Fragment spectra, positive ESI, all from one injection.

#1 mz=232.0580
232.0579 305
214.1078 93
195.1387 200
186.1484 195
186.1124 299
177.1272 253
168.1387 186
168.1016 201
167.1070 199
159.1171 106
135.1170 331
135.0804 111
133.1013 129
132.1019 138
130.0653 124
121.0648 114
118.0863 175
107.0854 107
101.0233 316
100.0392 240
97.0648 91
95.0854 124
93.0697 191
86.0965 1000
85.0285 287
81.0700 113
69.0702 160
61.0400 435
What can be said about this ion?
The ion is C10H11NNaO4+. Another ion of the same compound would help confirm this. Much of the strong signal is not assigned to this ion. RT 2.3 min.

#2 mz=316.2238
271.1649 376 C13H23N2O4+ (loss of C2H7N)
254.1385 121
245.1525 66
170.0595 73 C11H8NO+ (loss of C4H22N2O3)
150.0636 70
149.0598 223 C9H9O2+ (loss of C6H21N3O2)
147.0763 477 C5H11N2O3+ (loss of C10H19NO)
142.1226 134 C8H16NO+ (loss of C7H14N2O3)
130.0499 1000 C5H8NO3+ (loss of C10H22N2O)
129.0658 409 C5H9N2O2+ (loss of C10H21NO2)
125.0961 321 C8H13O+ (loss of C7H17N3O3)
113.0961 94 C7H13O+
109.1011 62 C8H13+
107.0856 60 C8H11+
101.0710 249 C4H9N2O+
97.1012 114 C7H13+
95.0855 106 C7H11+
85.1012 58 C6H13+
85.0285 213 C4H5O2+
84.0444 244 C4H6NO+
83.0857 57 C6H11+
83.0607 88 C4H7N2+
81.0701 77 C6H9+
69.0702 54 C5H9+
67.0546 63 C5H7+
61.0401 95
60.0812 57 C3H10N+
55.0547 91 C4H7+
What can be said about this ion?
C15H30N3O4+; most likely C15H26N2O4 as [M+NH4]+. No structure assigned. Likely class: Carboxylic acids and derivatives. RT 3.2 min.

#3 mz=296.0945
190.1226 42 C12H16NO+ (loss of C2H2O3S)
176.0785 40
175.0754 1000 C11H11O2+ (loss of C3H7NO2S)
147.0804 90 C10H11O+ (loss of C4H7NO3S)
133.0284 202 C8H5O2+ (loss of C6H13NO2S)
129.0699 68 C10H9+ (loss of C4H9NO4S)
122.0273 29
121.0842 35
120.0808 34
85.0285 75 C4H5O2+
Identity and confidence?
Ion formula probably C14H18NO4S+. RT 3.1 min.

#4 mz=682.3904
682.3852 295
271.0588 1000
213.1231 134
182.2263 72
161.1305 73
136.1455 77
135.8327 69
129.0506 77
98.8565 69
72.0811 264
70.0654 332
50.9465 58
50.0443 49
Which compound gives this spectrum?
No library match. No confident formula. Fragments with one fitting formula: 72.0811 C4H10N+, 70.0654 C4H8N+. Possible markers: 70.0654 (proline immonium). RT 2.4 min.

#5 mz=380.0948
380.0979 36 precursor
307.0375 53
293.0562 49
234.0211 120 C5H9NNaO8+ (loss of C10H10O)
208.0069 23
205.0833 37
205.0664 29
205.0476 30
204.0632 1000 C9H11NNaO3+ (loss of C6H8O6)
199.0213 120 C6H8NaO6+ (loss of C9H11NO3)
174.9261 23
169.1222 91 C10H17O2+
167.1065 46 C10H15O2+
151.1118 123 C10H15O+
144.0813 38
139.1124 24
138.1305 21
133.1006 28
123.1169 34
115.0701 28
114.0663 149
107.0854 111 C8H11+
106.9160 23
95.0855 33
93.0703 30
What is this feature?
Ion formula probably C15H19NNaO9+. RT 1.8 min.
Candidates for C15H19NO9 [M+Na]+, with the chance of each: COc1cc(NC(C)=O)ccc1OC1OC(C(=O)O)C(O)C(O)C1O (13%) | 2-methoxyacetaminophen glucuronide, COc1cc(OC2OC(C(=O)O)C(O)C(O)C2O)ccc1NC(C)=O (5%) | CC(=O)Nc1cc(O)c(C)cc1OC1OC(C(=O)O)C(O)C(O)C1O (5%) | other (77%)

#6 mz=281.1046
281.1037 155 precursor
239.1384 20
223.0347 52
222.0316 1000 C11H9ClNO2+ (loss of C3H9N)
181.0242 33
180.0210 939 C9H7ClNO+ (loss of C5H11NO)
178.0417 20
146.0601 21
134.0961 44 C9H12N+ (loss of C5H6ClNO2)
81.0699 20
60.0812 958 C3H10N+
What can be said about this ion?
C14H18ClN2O2+; most likely C14H18ClN2O2 as [M]+. No structure assigned. RT 2.7 min.
Candidates for C14H18ClN2O2 [M]+, with the chance of each: C[N+](C)(C)C(Cc1c[nH]c2ccc(Cl)cc12)C(=O)O (in silico) (7%) | C[N+](C)(C)C(Cc1c[nH]c2c(Cl)cccc12)C(=O)O (in silico) (5%) | other (88%)

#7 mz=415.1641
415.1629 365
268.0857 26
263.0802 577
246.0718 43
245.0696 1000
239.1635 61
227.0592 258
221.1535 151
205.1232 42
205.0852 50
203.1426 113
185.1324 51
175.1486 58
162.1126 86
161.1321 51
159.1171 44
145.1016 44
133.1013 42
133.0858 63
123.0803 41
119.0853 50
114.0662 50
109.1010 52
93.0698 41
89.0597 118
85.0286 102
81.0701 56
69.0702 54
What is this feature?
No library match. Formula candidates: C17H27N4O6S+ (100% of fragment height). Fragments with one fitting formula: 162.1126 C7H16NO3+, 161.1321 C12H17+, 133.0858 C6H13O3+, 119.0853 C9H11+, 109.1010 C8H13+, 89.0597 C4H9O2+, 85.0286 C4H5O2+, 81.0701 C6H9+, 69.0702 C5H9+. RT 3.2 min.

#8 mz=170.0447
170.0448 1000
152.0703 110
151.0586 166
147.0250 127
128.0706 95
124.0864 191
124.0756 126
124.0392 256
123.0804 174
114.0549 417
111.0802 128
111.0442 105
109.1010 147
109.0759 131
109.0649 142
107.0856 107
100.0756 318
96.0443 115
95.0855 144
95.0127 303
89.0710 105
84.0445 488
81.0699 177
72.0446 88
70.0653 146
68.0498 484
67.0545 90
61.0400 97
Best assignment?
C7H8NO4+; most likely C7H7NO4 as [M+H]+. No structure assigned. RT 2.3 min.

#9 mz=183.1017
183.1010 286 precursor
181.0512 1000
165.0910 498 C10H13O2+ (loss of H2O)
159.9690 233
147.0807 231 C10H11O+ (loss of 2 H2O)
141.0251 385
140.0412 313
137.0961 832 C9H13O+ (loss of CH2O2)
137.0597 228 C8H9O2+ (loss of C2H6O)
131.9742 421
123.0804 848 C8H11O+ (loss of C2H4O2)
119.0856 444 C9H11+ (loss of CH2O2 + H2O)
113.9637 914
111.0440 171 C6H7O2+ (loss of C4H8O)
109.1013 250 C8H13+ (loss of C2H2O3)
109.0648 764 C7H9O+ (loss of C3H6O2)
105.0700 266 C8H9+ (loss of C2H6O3)
99.0440 331 C5H7O2+ (loss of C5H8O)
95.0855 368 C7H11+ (loss of C3H4O3)
95.0491 153 C6H7O+ (loss of C4H8O2)
93.0699 251 C7H9+ (loss of C3H6O3)
91.0541 198 C7H7+ (loss of C3H8O3)
81.0700 308 C6H9+ (loss of C4H6O3)
79.0544 252 C6H7+ (loss of C4H8O3)
69.0337 136 C4H5O+ (loss of C6H10O2)
67.0546 189 C5H7+ (loss of C5H8O3)
61.0401 181
57.0340 569 C3H5O+ (loss of C7H10O2)
Which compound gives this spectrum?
C10H15O3+; most likely C10H14O3 as [M+H]+. No structure assigned. RT 2.1 min.

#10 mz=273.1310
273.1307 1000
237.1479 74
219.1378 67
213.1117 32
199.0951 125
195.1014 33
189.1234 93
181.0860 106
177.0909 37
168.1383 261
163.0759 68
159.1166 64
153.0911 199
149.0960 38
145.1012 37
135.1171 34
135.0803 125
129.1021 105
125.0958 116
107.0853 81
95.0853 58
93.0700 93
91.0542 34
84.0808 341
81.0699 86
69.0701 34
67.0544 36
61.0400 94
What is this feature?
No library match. No confident formula. Fragments with one fitting formula: 168.1383 C10H18NO+, 159.1166 C12H15+, 149.0960 C10H13O+, 145.1012 C11H13+, 135.1171 C10H15+, 135.0803 C9H11O+, 129.1021 C6H13N2O+, 107.0853 C8H11+, 95.0853 C7H11+, 93.0700 C7H9+, 91.0542 C7H7+, 84.0808 C5H10N+, 81.0699 C6H9+, 69.0701 C5H9+, 67.0544 C5H7+. Possible markers: 84.0808 (lysine or pipecolate immonium). RT 2.4 min.

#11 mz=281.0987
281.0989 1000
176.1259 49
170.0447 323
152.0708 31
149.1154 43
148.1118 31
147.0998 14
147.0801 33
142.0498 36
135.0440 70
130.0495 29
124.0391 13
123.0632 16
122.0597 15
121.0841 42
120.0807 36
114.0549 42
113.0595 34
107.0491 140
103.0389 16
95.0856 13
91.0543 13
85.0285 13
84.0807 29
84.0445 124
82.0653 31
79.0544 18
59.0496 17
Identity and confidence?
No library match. No confident formula. Fragments with one fitting formula: 142.0498 C6H8NO3+, 130.0495 C5H8NO3+, 114.0549 C5H8NO2+, 113.0595 C6H9O2+, 107.0491 C7H7O+, 103.0389 C4H7O3+, 84.0445 C4H6NO+, 79.0544 C6H7+, 59.0496 C3H7O+. Possible markers: 84.0445 (glutamate or glutamine fragment). RT 2.4 min.

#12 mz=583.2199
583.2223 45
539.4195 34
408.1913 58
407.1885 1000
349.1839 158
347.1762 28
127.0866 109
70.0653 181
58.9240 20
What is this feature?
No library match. No confident formula. Precursor loses C6H8O6 to 407.1885. Fragments with one fitting formula: 127.0866 C6H11N2O+, 70.0653 C4H8N+. Possible markers: 70.0653 (proline immonium). RT 2.4 min.

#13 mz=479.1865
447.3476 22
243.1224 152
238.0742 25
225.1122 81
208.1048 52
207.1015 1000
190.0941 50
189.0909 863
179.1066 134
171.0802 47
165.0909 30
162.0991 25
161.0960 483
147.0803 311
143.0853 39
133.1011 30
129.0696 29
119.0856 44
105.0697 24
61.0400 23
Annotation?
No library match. Formula candidates: C19H31N2O12+ (95% of fragment height). If right, neutral C19H30N2O12, [M+H]+. Under C19H31N2O12+: peaks explained: 243.1224 C12H19O5+, 225.1122 C12H17O4+, 207.1015 C12H15O3+, 189.0909 C12H13O2+, 179.1066 C11H15O2+, 171.0802 C12H11O+, 161.0960 C11H13O+, 147.0803 C10H11O+, 119.0856 C9H11+. RT 2.5 min.

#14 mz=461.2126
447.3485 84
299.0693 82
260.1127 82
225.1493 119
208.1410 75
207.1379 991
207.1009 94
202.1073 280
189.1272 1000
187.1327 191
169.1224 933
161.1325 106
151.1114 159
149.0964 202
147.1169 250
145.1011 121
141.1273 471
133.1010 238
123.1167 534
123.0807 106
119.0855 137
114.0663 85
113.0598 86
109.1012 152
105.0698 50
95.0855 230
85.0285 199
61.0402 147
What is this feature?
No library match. Formula candidates: C20H33N2O10+ (100% of fragment height); C21H29N6O6+ (100% of fragment height). Under C20H33N2O10+: peaks explained: 260.1127 C11H18NO6+, 225.1493 C13H21O3+, 207.1379 C13H19O2+, 207.1009 C12H15O3+, 202.1073 C9H16NO4+, 189.1272 C13H17O+, 187.1327 C10H19O3+, 169.1224 C10H17O2+, 161.1325 C12H17+, 151.1114 C10H15O+, 149.0964 C10H13O+, 147.1169 C11H15+, 145.1011 C11H13+, 141.1273 C9H17O+, 133.1010 C10H13+, 123.1167 C9H15+, 123.0807 C8H11O+, 119.0855 C9H11+, 113.0598 C6H9O2+, 109.1012 C8H13+, 105.0698 C8H9+, 95.0855 C7H11+, 85.0285 C4H5O2+. RT 2.3 min.

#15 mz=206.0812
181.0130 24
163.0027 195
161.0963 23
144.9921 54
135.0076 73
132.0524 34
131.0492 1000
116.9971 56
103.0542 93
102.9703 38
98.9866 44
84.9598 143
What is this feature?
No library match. Formula candidates: C11H12NO3+ (41% of fragment height). If right, neutral C11H11NO3, [M+H]+. Under C11H12NO3+: peaks explained: 131.0492 C9H7O+, 103.0542 C8H7+. Precursor loses C2H5NO2 to 131.0492. RT 3.0 min.

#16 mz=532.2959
532.2935 82 precursor
430.0835 102
412.0749 35
350.1282 69 C10H24NO12+ (loss of C12H22O)
278.1102 217
277.1063 425 C15H17O5+
260.1006 29
259.0968 100 C15H15O4+
235.1180 55 C10H19O6+
232.1048 95
231.1014 295 C14H15O3+
207.1223 27
191.0910 65 C8H15O5+
188.1150 36
187.1117 229 C13H15O+
147.0800 28
147.0650 132 C6H11O4+
133.0857 98 C6H13O3+
131.0703 30
121.0855 27
114.0660 25
103.0752 83 C5H11O2+
103.0389 1000 C4H7O3+
89.0596 86 C4H9O2+
87.0440 57 C4H7O2+
84.0810 27
61.0400 295
59.0496 23
What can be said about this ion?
Ion formula probably C22H46NO13+. RT 2.8 min.
Candidates for C22H42O13 [M+NH4]+, with the chance of each: COC(=O)COCCOCCOCCOCCOCCOCCOCCOCCOCC(=O)OC (15%) | CCOC(=O)COCCOCCOCCOCCOCCOCCOCCOCCOCC(=O)O (in silico) (6%) | other (79%)

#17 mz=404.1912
363.0530 137
229.0883 115
211.1330 541 C12H19O3+ (loss of C6H11NO6)
210.1569 210
209.1531 130 C13H21O2+ (loss of C5H9NO7)
193.1224 833 C12H17O2+
193.0858 105 C11H13O3+
192.1465 139
191.1431 156 C13H19O+
175.1482 164 C13H19+
175.1118 621 C12H15O+
173.1325 83 C13H17+
165.1275 102 C11H17O+
147.1169 738 C11H15+
141.0182 115 C6H5O4+
135.0804 80 C9H11O+
133.1012 1000 C10H13+
131.0856 408 C10H11+
123.1170 89 C9H15+
119.0855 211 C9H11+
114.0660 96
107.0855 91 C8H11+
105.0700 207 C8H9+
95.0856 81 C7H11+
93.0698 97 C7H9+
91.0542 94 C7H7+
85.0285 153 C4H5O2+
81.0700 101 C6H9+
What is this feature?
Ion formula probably C18H30NO9+. Another ion of the same compound would help confirm this. RT 3.3 min.

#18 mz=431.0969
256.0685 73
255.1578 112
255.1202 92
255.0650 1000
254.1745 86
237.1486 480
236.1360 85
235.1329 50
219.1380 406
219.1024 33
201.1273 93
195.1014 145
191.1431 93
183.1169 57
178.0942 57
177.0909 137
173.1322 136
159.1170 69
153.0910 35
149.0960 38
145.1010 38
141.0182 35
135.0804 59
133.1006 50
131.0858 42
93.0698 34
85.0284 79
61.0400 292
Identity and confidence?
C21H19O10+; most likely C21H18O10 as [M+H]+. No structure assigned. RT 2.7 min.

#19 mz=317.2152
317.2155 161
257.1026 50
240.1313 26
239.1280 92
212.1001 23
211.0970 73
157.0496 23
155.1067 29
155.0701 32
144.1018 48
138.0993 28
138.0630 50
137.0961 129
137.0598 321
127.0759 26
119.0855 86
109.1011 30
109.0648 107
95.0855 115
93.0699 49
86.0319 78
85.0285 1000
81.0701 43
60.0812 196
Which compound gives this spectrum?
A weak lead: CAR 9:1;O, C16H29NO5, [M+H]+. What was isolated is the M+1 isotope of that ion. RT 1.8 min.

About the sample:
Source: Homo sapiens
Acquired on: Q Exactive
Study design: Urine from children with or without type 1 diabetes and with normal weight or overweight was profiled by untargeted LC-MS/MS. The dataset served as a test set for Ion Identity Molecular Networking. Solvent blanks were included.
Sample: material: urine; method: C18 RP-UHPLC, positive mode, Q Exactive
Title: IIN - Seed Urine Data
Accession: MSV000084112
